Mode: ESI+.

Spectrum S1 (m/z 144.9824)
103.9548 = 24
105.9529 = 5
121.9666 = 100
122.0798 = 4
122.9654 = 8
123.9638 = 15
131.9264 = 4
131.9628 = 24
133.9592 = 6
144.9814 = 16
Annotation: Likely inorganic or metal-containing ion. Estimated probability 0.80. Eluted at 589 s.

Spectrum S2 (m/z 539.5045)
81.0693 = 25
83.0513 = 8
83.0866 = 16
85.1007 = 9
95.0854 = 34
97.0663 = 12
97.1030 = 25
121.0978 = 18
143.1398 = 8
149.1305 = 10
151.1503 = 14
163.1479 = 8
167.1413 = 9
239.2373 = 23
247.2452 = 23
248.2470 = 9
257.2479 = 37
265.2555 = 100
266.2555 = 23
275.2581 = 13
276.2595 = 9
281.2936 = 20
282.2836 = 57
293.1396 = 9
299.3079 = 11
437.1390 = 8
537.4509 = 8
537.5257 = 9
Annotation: Ion formula C34H67O4+; adduct and structure open. This scan alone may not settle the call. Much of the strong signal is not assigned to this ion. Eluted at 585 s.

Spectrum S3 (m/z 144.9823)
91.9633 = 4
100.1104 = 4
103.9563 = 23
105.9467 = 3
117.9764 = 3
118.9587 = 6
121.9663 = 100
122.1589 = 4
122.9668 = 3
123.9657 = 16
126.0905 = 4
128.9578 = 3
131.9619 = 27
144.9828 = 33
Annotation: Likely inorganic or metal-containing ion. Estimated probability 0.80. Eluted at 591 s.

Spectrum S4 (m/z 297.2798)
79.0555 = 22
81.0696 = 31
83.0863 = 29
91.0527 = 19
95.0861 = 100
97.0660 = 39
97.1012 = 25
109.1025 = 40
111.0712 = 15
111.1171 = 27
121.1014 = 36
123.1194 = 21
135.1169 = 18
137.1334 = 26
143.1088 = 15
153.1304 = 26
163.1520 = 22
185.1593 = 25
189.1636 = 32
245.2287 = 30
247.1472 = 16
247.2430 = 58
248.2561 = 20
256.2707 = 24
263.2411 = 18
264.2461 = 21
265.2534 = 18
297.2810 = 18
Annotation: Mass differences fit CH4O to 265.2534. Main product ions: 247.2430 C18H31+, 95.0861 C7H11+. Ion formula C19H37O2+; adduct and structure open. Possibly formed in the source. Eluted at 594 s.

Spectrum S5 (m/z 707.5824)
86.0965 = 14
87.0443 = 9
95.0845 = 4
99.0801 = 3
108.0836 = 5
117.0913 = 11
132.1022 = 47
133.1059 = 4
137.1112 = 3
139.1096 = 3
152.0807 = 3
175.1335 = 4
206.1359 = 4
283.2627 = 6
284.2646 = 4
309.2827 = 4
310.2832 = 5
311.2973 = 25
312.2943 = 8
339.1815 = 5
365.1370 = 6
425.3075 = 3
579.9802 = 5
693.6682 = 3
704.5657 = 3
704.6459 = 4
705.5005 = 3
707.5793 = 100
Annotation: By mass alone: 132.1022 C6H14NO2+, 117.0913 C6H13O2+, 86.0965 C5H12N+. No formula scored well. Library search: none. Eluted at 589 s.

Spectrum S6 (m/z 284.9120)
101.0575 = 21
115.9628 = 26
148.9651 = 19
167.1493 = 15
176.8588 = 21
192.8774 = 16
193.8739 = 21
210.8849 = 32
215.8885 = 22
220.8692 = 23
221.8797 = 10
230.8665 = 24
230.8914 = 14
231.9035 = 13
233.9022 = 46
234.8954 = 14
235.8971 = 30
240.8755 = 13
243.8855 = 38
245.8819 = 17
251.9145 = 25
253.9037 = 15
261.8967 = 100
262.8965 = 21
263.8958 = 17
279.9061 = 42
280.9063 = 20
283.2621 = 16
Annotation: Likely inorganic or metal-containing ion. Estimated probability 0.65. Eluted at 587 s.

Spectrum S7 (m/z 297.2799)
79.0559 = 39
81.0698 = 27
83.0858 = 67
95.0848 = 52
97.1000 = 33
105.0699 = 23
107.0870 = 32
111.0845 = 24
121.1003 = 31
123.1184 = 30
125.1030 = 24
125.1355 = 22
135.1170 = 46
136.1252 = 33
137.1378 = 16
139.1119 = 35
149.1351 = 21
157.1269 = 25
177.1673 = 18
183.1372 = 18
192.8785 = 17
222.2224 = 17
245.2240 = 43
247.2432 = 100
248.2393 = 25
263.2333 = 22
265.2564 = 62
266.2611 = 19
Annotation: Fragment formulas: 247.2432 C18H31+, 95.0848 C7H11+, 83.0858 C6H11+. Ion formula C19H37O2+; adduct and structure open. Possibly formed in the source. Eluted at 595 s.

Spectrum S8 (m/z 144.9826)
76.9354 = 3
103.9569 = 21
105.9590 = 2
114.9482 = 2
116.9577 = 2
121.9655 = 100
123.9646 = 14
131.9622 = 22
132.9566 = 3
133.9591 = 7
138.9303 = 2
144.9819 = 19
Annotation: Likely inorganic or metal-containing ion. Estimated probability 0.80. Eluted at 595 s.

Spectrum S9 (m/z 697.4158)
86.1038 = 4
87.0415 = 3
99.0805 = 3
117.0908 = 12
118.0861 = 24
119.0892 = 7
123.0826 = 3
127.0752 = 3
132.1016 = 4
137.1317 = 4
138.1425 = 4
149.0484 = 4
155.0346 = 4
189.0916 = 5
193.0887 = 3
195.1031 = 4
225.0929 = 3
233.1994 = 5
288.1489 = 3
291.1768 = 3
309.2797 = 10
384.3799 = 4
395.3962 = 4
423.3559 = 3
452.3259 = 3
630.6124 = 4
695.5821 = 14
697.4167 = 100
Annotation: By mass alone: 155.0346 C7H7O4+, 118.0861 C5H12NO2+, 99.0805 C6H11O+. No formula scored well. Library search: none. Eluted at 583 s.

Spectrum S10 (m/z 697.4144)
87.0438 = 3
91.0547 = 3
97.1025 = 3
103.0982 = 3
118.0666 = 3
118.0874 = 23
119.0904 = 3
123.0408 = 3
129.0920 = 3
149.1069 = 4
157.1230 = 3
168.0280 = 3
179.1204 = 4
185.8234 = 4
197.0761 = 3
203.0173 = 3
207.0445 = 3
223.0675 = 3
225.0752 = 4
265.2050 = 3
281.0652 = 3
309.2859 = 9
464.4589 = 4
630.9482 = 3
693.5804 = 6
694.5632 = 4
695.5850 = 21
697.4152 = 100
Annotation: By mass alone: 149.1069 C9H13N2+, 129.0920 C7H13O2+, 103.0982 C3H11N4+. No formula scored well. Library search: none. Eluted at 594 s.

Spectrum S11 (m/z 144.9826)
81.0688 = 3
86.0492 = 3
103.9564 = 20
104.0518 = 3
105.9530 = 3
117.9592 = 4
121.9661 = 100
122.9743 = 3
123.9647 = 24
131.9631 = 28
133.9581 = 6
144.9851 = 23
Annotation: Likely inorganic or metal-containing ion. Estimated probability 0.80. Eluted at 588 s.

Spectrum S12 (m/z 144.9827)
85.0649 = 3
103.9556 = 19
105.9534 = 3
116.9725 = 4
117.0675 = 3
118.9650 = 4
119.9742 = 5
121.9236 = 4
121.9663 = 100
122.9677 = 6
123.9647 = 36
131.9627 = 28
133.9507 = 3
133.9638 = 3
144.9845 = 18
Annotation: Likely inorganic or metal-containing ion. Estimated probability 0.80. Eluted at 593 s.

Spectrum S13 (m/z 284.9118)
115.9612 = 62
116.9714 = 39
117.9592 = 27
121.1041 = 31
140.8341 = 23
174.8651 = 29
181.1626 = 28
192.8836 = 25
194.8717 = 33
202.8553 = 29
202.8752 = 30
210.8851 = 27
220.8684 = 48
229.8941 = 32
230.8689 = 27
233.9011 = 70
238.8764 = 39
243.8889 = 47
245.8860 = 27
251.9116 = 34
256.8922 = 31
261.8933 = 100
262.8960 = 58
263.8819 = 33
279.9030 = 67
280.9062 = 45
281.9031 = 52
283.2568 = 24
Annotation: Likely inorganic or metal-containing ion. Estimated probability 0.65. Eluted at 586 s.

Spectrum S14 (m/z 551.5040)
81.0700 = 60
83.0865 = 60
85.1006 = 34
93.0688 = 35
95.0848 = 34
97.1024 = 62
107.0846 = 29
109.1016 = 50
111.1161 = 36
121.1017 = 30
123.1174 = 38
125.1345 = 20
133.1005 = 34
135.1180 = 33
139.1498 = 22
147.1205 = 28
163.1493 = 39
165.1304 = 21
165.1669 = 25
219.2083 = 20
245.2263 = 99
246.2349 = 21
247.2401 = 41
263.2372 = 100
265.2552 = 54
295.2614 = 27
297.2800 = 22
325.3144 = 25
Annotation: Ion formula probably C35H67O4+. Estimated probability 0.80. Eluted at 585 s.

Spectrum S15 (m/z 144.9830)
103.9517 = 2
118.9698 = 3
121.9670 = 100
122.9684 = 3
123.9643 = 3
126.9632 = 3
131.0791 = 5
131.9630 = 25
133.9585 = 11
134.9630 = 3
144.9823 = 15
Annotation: Likely inorganic or metal-containing ion. Estimated probability 0.80. Eluted at 590 s.

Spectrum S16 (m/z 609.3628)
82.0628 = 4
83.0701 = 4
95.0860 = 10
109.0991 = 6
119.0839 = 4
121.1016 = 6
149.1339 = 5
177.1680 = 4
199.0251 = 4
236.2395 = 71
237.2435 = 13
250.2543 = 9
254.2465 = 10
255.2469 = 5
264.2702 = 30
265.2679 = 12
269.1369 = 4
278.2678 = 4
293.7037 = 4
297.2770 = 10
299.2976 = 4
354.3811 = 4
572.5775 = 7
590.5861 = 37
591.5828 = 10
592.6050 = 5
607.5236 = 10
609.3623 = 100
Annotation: By mass alone: 121.1016 C9H13+, 95.0860 C7H11+. No formula scored well. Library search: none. Eluted at 594 s.

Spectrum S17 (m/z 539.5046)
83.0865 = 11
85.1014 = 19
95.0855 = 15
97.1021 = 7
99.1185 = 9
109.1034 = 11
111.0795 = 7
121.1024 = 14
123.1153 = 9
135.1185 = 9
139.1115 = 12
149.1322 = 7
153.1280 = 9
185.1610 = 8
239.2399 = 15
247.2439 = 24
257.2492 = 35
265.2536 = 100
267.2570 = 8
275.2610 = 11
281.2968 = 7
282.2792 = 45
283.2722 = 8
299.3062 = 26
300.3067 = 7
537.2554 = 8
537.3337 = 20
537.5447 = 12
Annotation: Ion formula C34H67O4+; adduct and structure open. This scan alone may not settle the call. Estimated probability 0.98. Eluted at 583 s.

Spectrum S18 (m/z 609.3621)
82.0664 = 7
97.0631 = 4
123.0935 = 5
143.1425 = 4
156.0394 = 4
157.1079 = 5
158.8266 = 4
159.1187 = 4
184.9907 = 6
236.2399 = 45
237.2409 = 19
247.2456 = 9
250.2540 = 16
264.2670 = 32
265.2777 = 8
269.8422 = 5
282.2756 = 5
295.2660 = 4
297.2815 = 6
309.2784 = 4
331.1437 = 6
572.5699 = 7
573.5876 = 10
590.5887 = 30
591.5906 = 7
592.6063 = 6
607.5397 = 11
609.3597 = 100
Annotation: By mass alone: 157.1079 C6H13N4O+. No formula scored well. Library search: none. Eluted at 592 s.

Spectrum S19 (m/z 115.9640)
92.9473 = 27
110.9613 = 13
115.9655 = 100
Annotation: Likely inorganic or metal-containing ion. This scan alone may not settle the call. Estimated probability 0.78. Eluted at 582 s.

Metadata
Sample origin: Homo sapiens
MS platform: maXis
Clinical group: rotavirus vaccine non-responder
Material: stool
Recent antibiotic use: <6 months
Extract: ethanol extraction
Title: CMI - UVA Fecal Metabolomics 10.11.2018
